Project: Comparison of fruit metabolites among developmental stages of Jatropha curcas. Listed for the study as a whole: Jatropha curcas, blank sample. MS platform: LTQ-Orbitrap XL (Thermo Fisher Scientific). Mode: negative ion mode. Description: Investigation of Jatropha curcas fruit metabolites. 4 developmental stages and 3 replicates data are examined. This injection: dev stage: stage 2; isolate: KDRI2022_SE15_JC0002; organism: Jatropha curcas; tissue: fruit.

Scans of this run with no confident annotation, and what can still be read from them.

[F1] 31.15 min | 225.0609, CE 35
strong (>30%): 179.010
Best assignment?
Tentative composition C7H13O8-. Another ion of the same compound would help confirm this. Some main peaks are unassigned, so the spectrum may be mixed.

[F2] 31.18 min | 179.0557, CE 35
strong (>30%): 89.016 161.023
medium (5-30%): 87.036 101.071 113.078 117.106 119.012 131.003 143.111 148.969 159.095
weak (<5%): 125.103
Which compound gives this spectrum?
Tentative composition C6H11O6-. A better scan would help confirm this. Some main peaks are unassigned, so the spectrum may be mixed.

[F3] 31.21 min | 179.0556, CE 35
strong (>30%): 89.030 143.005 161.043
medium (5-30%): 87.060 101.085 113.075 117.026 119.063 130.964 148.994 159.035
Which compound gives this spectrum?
Tentative composition C6H11O6-. A better scan would help confirm this. Some main peaks are unassigned, so the spectrum may be mixed.

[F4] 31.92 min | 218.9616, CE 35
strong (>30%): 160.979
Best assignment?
Tentative composition C8H5Cl2O3-. Some main peaks are unassigned, so the spectrum may be mixed.

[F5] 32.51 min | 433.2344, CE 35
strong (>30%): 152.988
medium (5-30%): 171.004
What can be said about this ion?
Tentative composition C21H38O7P-. A better scan would help confirm this. Some main peaks are unassigned, so the spectrum may be mixed.

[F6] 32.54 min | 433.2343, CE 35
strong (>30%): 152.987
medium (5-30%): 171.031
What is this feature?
Tentative composition C21H38O7P-. A better scan would help confirm this. Some main peaks are unassigned, so the spectrum may be mixed.

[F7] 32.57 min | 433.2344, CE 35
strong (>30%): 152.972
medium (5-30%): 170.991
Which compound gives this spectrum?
Tentative composition C21H38O7P-. A better scan would help confirm this. Some main peaks are unassigned, so the spectrum may be mixed.

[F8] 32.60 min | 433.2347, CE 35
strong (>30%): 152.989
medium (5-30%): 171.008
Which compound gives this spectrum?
A weak lead: LPA 18:2, C21H39O7P, [M-H]-. A better scan would help confirm this. Confidence 0.67.
